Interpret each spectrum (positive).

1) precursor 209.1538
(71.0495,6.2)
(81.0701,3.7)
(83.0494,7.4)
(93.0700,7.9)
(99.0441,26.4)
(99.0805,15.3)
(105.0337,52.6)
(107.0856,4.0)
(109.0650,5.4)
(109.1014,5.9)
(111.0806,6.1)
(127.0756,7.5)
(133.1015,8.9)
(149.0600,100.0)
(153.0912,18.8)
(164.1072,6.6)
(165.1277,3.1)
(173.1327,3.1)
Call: Likely formula C13H20O2 ([M+H]+, ion C13H21O2+). Retention 3.4 min.
Peak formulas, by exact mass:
m/z 71.0495 C4H7O+
m/z 83.0494 C5H7O+
m/z 93.0700 C7H9+
m/z 99.0441 C5H7O2+
m/z 99.0805 C6H11O+
m/z 105.0337 C7H5O+
m/z 107.0856 C8H11+
m/z 109.0650 C7H9O+
m/z 109.1014 C8H13+
m/z 111.0806 C7H11O+
m/z 127.0756 C7H11O2+
m/z 133.1015 C10H13+
m/z 153.0912 C9H13O2+

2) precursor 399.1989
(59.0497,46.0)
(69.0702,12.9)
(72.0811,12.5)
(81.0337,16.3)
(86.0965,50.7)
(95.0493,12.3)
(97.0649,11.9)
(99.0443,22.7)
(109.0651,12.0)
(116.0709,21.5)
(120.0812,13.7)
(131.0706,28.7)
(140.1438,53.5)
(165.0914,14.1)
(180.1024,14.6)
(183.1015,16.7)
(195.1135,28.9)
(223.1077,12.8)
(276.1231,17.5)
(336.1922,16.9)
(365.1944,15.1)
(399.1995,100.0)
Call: Small ions: 140.1438 C9H18N+, 131.0706 C6H11O3+, 120.0812 C8H10N+, 116.0709 C5H10NO2+, 109.0651 C7H9O+, 99.0443 C5H7O2+, 97.0649 C6H9O+, 95.0493 C6H7O+, 86.0965 C5H12N+, 81.0337 C5H5O+, 72.0811 C4H10N+, 69.0702 C5H9+, 59.0497 C3H7O+. Retention 3.5 min.

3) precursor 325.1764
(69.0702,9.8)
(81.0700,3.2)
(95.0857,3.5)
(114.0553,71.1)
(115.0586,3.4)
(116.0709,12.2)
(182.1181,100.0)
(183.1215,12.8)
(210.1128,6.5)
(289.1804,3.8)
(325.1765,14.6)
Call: Tentative formulas, best first: C16H25N2O5+ 0.86. If right, neutral C16H24N2O5, [M+H]+. If C16H25N2O5+: fragment formulas: 210.1128 C11H16NO3+, 182.1181 C10H16NO2+, 116.0709 C5H10NO2+, 114.0553 C5H8NO2+, 69.0702 C5H9+. Retention 3.4 min.

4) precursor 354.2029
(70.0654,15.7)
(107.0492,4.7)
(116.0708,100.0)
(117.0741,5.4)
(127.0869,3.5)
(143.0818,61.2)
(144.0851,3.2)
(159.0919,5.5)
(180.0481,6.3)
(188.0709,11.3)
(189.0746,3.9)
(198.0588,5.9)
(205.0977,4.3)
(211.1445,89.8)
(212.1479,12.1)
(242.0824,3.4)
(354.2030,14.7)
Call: Ion formula probably C17H28N3O5+. The call may need more than this one scan. Retention 3.5 min.
Structure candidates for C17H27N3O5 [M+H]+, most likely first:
11% O=C(O)CCCCCCCCCC(=O)NC(Cc1cnc[nH]1)C(=O)O (in silico)
89% other
Peak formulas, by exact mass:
m/z 70.0654 C4H8N+
m/z 107.0492 C7H7O+
m/z 116.0708 C5H10NO2+
m/z 143.0818 C6H11N2O2+
m/z 159.0919 C10H11N2+
m/z 188.0709 C11H10NO2+
m/z 205.0977 C11H13N2O2+
m/z 211.1445 C11H19N2O2+
m/z 354.2030 C17H28N3O5+ (precursor)

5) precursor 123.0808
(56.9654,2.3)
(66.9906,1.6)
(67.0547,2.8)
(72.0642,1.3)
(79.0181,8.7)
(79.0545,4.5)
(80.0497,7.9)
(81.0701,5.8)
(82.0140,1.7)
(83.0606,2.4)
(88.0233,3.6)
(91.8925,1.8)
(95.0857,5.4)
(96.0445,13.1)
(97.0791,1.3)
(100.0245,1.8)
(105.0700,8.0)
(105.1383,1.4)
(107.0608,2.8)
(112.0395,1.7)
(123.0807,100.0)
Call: Likely formula C8H10O ([M+H]+, ion C8H11O+). Retention 3.5 min.

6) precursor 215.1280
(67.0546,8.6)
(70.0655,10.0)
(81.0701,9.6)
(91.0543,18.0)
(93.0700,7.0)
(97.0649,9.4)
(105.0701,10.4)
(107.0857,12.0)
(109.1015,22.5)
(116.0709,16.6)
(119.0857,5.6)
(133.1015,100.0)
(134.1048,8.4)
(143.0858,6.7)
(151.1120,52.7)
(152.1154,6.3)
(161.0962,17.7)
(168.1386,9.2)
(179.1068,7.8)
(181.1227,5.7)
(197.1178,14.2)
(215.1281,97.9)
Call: Mass differences fit H2O to 197.1178, 3 H2O to 161.0962, CH2O2 + H2O to 151.1120. Small ions: 151.1120 C10H15O+, 109.1015 C8H13+, 107.0857 C8H11+, 97.0649 C6H9O+, 93.0700 C7H9+, 81.0701 C6H9+, 70.0655 C4H8N+, 67.0546 C5H7+. Retention 3.3 min.

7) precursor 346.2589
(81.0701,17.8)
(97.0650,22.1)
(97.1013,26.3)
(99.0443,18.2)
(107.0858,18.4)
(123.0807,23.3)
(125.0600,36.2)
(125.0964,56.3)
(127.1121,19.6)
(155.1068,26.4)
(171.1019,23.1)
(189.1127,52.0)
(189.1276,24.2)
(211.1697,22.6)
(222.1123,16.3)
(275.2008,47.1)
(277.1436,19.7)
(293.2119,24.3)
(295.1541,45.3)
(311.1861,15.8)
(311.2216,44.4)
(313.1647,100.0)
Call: Likely formula C18H32O5 ([M+NH4]+, ion C18H36NO5+). Retention 3.5 min.
Peak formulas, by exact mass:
m/z 81.0701 C6H9+
m/z 97.0650 C6H9O+
m/z 97.1013 C7H13+
m/z 99.0443 C5H7O2+
m/z 107.0858 C8H11+
m/z 123.0807 C8H11O+
m/z 125.0600 C7H9O2+
m/z 125.0964 C8H13O+
m/z 127.1121 C8H15O+
m/z 155.1068 C9H15O2+
m/z 171.1019 C9H15O3+
m/z 189.1127 C9H17O4+
m/z 189.1276 C13H17O+
m/z 211.1697 C13H23O2+
m/z 275.2008 C18H27O2+
m/z 293.2119 C18H29O3+
m/z 311.2216 C18H31O4+

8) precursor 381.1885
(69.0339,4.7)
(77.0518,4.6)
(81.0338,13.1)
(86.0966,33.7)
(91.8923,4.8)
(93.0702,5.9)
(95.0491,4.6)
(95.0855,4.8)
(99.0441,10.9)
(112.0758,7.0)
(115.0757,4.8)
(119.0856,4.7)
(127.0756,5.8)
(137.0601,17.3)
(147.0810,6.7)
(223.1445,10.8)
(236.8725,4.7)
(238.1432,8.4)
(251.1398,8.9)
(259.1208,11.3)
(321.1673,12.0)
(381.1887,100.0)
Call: Mass differences fit C2H4O2 to 321.1673. Small ions: 137.0601 C8H9O2+, 127.0756 C7H11O2+, 119.0856 C9H11+, 115.0757 C6H11O2+, 112.0758 C6H10NO+, 99.0441 C5H7O2+, 95.0855 C7H11+, 95.0491 C6H7O+, 93.0702 C7H9+, 86.0966 C5H12N+, 81.0338 C5H5O+, 69.0339 C4H5O+. Retention 3.6 min.

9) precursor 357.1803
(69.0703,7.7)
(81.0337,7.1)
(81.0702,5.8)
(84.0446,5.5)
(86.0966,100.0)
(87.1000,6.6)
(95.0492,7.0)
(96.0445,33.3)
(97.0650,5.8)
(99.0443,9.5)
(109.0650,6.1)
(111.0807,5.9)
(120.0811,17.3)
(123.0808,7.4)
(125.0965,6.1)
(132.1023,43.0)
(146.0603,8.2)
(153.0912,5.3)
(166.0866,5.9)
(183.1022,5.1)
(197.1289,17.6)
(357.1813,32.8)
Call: Ion formula probably C20H25N2O4+. Retention 3.3 min.
Peak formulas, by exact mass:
m/z 69.0703 C5H9+
m/z 81.0337 C5H5O+
m/z 81.0702 C6H9+
m/z 84.0446 C4H6NO+
m/z 86.0966 C5H12N+
m/z 95.0492 C6H7O+
m/z 96.0445 C5H6NO+
m/z 97.0650 C6H9O+
m/z 99.0443 C5H7O2+
m/z 109.0650 C7H9O+
m/z 111.0807 C7H11O+
m/z 120.0811 C8H10N+
m/z 123.0808 C8H11O+
m/z 125.0965 C8H13O+
m/z 132.1023 C6H14NO2+
m/z 146.0603 C9H8NO+
m/z 153.0912 C9H13O2+
m/z 166.0866 C9H12NO2+
m/z 183.1022 C10H15O3+
m/z 197.1289 C10H17N2O2+
m/z 357.1813 C20H25N2O4+ (precursor)

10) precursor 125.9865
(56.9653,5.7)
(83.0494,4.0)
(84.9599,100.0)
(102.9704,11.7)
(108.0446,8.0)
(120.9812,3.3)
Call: Reads as calcium adduct ion (CaC3H4NO2+). Retention 3.3 min.

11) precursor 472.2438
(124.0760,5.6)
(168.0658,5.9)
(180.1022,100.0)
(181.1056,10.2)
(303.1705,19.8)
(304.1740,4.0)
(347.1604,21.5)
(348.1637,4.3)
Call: Likely formula C25H33N3O6 ([M+H]+, ion C25H34N3O6+). A better scan would help confirm this. Retention 3.4 min.
Peak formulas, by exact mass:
m/z 124.0760 C7H10NO+
m/z 168.0658 C8H10NO3+
m/z 180.1022 C10H14NO2+
m/z 303.1705 C17H23N2O3+
m/z 347.1604 C18H23N2O5+

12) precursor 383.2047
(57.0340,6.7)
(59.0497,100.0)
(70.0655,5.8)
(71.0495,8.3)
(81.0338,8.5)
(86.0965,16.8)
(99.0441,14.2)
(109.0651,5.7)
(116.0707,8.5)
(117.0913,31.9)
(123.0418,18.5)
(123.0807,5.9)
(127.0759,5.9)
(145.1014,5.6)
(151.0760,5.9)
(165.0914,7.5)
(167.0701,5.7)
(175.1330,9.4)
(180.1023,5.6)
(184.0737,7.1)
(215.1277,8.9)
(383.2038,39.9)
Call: Small ions: 151.0760 C9H11O2+, 145.1014 C11H13+, 127.0759 C7H11O2+, 123.0807 C8H11O+, 117.0913 C6H13O2+, 116.0707 C5H10NO2+, 109.0651 C7H9O+, 99.0441 C5H7O2+, 86.0965 C5H12N+, 81.0338 C5H5O+, 71.0495 C4H7O+, 70.0655 C4H8N+, 59.0497 C3H7O+, 57.0340 C3H5O+. Retention 3.4 min.

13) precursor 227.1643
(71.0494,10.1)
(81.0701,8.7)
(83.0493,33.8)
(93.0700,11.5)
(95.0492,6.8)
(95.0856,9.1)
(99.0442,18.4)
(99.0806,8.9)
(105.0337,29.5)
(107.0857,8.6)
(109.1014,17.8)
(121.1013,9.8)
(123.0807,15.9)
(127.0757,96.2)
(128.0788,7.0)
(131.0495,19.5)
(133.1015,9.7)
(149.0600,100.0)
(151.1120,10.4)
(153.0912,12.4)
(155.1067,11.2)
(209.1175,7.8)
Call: Likely formula C13H22O3 ([M+H]+, ion C13H23O3+). Retention 3.4 min.
Peak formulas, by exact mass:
m/z 71.0494 C4H7O+
m/z 81.0701 C6H9+
m/z 83.0493 C5H7O+
m/z 93.0700 C7H9+
m/z 95.0492 C6H7O+
m/z 95.0856 C7H11+
m/z 99.0442 C5H7O2+
m/z 99.0806 C6H11O+
m/z 105.0337 C7H5O+
m/z 107.0857 C8H11+
m/z 109.1014 C8H13+
m/z 121.1013 C9H13+
m/z 123.0807 C8H11O+
m/z 127.0757 C7H11O2+
m/z 133.1015 C10H13+
m/z 151.1120 C10H15O+
m/z 153.0912 C9H13O2+
m/z 155.1067 C9H15O2+

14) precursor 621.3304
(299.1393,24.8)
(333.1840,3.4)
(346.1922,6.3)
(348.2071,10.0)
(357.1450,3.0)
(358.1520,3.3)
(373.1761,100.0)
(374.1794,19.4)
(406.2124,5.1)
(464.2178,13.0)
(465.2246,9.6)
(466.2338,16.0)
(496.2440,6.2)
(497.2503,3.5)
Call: Ion formula probably C34H45N4O7+. Retention 3.4 min.
Peak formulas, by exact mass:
m/z 299.1393 C17H19N2O3+
m/z 346.1922 C22H24N3O+
m/z 348.2071 C22H26N3O+
m/z 373.1761 C20H25N2O5+
m/z 406.2124 C24H28N3O3+
m/z 464.2178 C26H30N3O5+
m/z 466.2338 C26H32N3O5+
m/z 496.2440 C27H34N3O6+

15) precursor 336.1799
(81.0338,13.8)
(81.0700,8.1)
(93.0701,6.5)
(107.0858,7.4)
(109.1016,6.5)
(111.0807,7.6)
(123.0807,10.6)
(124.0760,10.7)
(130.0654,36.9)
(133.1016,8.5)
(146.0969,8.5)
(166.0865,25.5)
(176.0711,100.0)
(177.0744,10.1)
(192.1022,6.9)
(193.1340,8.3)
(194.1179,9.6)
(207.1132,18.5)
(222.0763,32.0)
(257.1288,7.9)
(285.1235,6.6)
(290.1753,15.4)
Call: Ion formula probably C18H26NO5+. A better scan would help confirm this. Retention 3.5 min.
Peak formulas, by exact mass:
m/z 81.0338 C5H5O+
m/z 81.0700 C6H9+
m/z 93.0701 C7H9+
m/z 107.0858 C8H11+
m/z 109.1016 C8H13+
m/z 111.0807 C7H11O+
m/z 123.0807 C8H11O+
m/z 124.0760 C7H10NO+
m/z 130.0654 C9H8N+
m/z 133.1016 C10H13+
m/z 146.0969 C10H12N+
m/z 166.0865 C9H12NO2+
m/z 176.0711 C10H10NO2+
m/z 192.1022 C11H14NO2+
m/z 194.1179 C11H16NO2+
m/z 222.0763 C11H12NO4+
m/z 290.1753 C17H24NO3+

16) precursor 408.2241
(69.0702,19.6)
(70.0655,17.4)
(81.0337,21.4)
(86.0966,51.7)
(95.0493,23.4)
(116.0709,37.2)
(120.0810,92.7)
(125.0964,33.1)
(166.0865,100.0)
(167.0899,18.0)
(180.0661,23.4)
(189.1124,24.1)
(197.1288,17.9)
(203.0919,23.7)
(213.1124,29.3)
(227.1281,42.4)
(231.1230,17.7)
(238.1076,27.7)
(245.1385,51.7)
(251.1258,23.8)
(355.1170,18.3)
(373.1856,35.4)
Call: Ion formula probably C18H34NO9+. A better scan would help confirm this. Retention 3.5 min.
Peak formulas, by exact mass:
m/z 69.0702 C5H9+
m/z 81.0337 C5H5O+
m/z 95.0493 C6H7O+
m/z 125.0964 C8H13O+
m/z 166.0865 C9H12NO2+
m/z 180.0661 C9H10NO3+
m/z 189.1124 C9H17O4+
m/z 203.0919 C9H15O5+
m/z 213.1124 C11H17O4+
m/z 227.1281 C12H19O4+
m/z 231.1230 C11H19O5+
m/z 245.1385 C12H21O5+
m/z 373.1856 C18H29O8+

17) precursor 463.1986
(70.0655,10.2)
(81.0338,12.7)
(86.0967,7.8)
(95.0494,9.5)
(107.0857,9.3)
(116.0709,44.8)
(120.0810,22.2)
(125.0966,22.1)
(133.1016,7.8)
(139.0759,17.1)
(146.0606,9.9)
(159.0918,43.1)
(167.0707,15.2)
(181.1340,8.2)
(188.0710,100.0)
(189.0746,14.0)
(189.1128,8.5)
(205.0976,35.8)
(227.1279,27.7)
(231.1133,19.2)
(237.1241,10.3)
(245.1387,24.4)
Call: Ion formula probably C25H27N4O5+. Retention 3.6 min.
Peak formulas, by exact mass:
m/z 70.0655 C4H8N+
m/z 81.0338 C5H5O+
m/z 86.0967 C5H12N+
m/z 95.0494 C6H7O+
m/z 107.0857 C8H11+
m/z 116.0709 C5H10NO2+
m/z 120.0810 C8H10N+
m/z 125.0966 C8H13O+
m/z 133.1016 C10H13+
m/z 139.0759 C8H11O2+
m/z 146.0606 C9H8NO+
m/z 159.0918 C10H11N2+
m/z 167.0707 C9H11O3+
m/z 181.1340 C10H17N2O+
m/z 188.0710 C11H10NO2+
m/z 189.1128 C9H17O4+
m/z 205.0976 C11H13N2O2+
m/z 227.1279 C12H19O4+
m/z 231.1133 C13H15N2O2+
m/z 237.1241 C12H17N2O3+

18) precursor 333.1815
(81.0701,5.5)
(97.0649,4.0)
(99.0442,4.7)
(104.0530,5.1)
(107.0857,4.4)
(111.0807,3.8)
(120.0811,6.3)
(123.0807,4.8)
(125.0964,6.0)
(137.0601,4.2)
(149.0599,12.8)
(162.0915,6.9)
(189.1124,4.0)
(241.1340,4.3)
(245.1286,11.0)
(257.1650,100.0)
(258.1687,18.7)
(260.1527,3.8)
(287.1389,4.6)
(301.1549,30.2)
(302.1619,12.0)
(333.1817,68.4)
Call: Likely formula C18H24N2O4 ([M+H]+, ion C18H25N2O4+). A better scan would help confirm this. Retention 3.5 min.
Peak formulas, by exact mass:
m/z 81.0701 C6H9+
m/z 99.0442 C5H7O2+
m/z 107.0857 C8H11+
m/z 120.0811 C8H10N+
m/z 123.0807 C8H11O+
m/z 125.0964 C8H13O+
m/z 137.0601 C8H9O2+
m/z 149.0599 C9H9O2+
m/z 162.0915 C10H12NO+
m/z 189.1124 C9H17O4+
m/z 241.1340 C15H17N2O+
m/z 245.1286 C14H17N2O2+
m/z 257.1650 C16H21N2O+
m/z 287.1389 C16H19N2O3+
m/z 301.1549 C17H21N2O3+
m/z 302.1619 C17H22N2O3+•
m/z 333.1817 C18H25N2O4+ (precursor)

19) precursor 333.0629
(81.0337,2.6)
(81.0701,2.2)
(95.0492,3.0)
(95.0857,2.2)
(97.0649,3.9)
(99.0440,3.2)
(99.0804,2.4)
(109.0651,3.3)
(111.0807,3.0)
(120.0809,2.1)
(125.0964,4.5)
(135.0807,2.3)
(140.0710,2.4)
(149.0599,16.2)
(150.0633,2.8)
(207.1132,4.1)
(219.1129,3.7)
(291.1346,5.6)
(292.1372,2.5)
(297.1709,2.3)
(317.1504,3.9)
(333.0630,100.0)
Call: Tentatively Sulfadimethoxine, COc1cc(NS(=O)(=O)c2ccc(N)cc2)nc(OC)n1 (C12H14N4O4S, [M+Na]+). Likely class: Benzene and substituted derivatives. This ion alone may not settle the call. Retention 3.4 min.
Peak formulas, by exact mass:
m/z 81.0337 C5H5O+
m/z 81.0701 C6H9+
m/z 95.0492 C6H7O+
m/z 95.0857 C7H11+
m/z 97.0649 C6H9O+
m/z 99.0440 C5H7O2+
m/z 99.0804 C6H11O+
m/z 109.0651 C7H9O+
m/z 111.0807 C7H11O+
m/z 120.0809 C8H10N+
m/z 125.0964 C8H13O+
m/z 135.0807 C9H11O+
m/z 140.0710 C7H10NO2+
m/z 149.0599 C9H9O2+
m/z 333.0630 C12H14N4NaO4S+ (precursor)

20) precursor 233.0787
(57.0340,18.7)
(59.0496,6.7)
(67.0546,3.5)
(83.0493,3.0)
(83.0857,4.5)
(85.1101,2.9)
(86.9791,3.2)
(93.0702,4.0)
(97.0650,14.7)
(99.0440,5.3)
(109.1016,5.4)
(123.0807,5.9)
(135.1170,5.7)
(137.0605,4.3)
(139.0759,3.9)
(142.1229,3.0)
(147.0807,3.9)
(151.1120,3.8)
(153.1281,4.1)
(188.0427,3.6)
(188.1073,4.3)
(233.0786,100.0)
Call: Likely Dimethyl carbate, COC(=O)C1C2C=CC(C2)C1C(=O)OC (C11H14O4, [M+Na]+). Likely class: Carboxylic acids and derivatives. Retention 3.4 min.
Structure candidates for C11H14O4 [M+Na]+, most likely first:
72% Dimethyl carbate, COC(=O)C1C2C=CC(C2)C1C(=O)OC
28% other
Peak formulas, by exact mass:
m/z 57.0340 C3H5O+
m/z 59.0496 C3H7O+
m/z 67.0546 C5H7+
m/z 83.0493 C5H7O+
m/z 83.0857 C6H11+
m/z 93.0702 C7H9+
m/z 97.0650 C6H9O+
m/z 99.0440 C5H7O2+
m/z 109.1016 C8H13+
m/z 123.0807 C8H11O+
m/z 137.0605 C8H9O2+
m/z 139.0759 C8H11O2+
m/z 147.0807 C10H11O+
m/z 233.0786 C11H14NaO4+ (precursor)

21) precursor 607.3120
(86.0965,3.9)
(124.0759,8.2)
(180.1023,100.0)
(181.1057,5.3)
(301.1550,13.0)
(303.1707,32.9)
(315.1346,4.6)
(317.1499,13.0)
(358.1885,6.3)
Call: Likely formula C33H42N4O7 ([M+H]+, ion C33H43N4O7+). Likely class: Tetrapyrroles and derivatives. Retention 3.6 min.
Peak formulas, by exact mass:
m/z 124.0759 C7H10NO+
m/z 180.1023 C10H14NO2+
m/z 301.1550 C17H21N2O3+
m/z 303.1707 C17H23N2O3+
m/z 315.1346 C17H19N2O4+
m/z 317.1499 C17H21N2O4+

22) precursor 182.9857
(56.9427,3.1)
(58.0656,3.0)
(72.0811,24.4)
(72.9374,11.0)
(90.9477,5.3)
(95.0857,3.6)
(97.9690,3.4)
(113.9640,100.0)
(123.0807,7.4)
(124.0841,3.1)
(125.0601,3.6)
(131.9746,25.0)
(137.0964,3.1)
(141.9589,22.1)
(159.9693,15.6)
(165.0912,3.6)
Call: Likely inorganic or metal-containing ion. Retention 3.5 min.

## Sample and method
Species: Homo sapiens
Mass spectrometer: Q Exactive
Study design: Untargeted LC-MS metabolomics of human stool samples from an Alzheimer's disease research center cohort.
Sample metadata: material: stool
Dataset: U19 Stanford ADRC Samples
Accession: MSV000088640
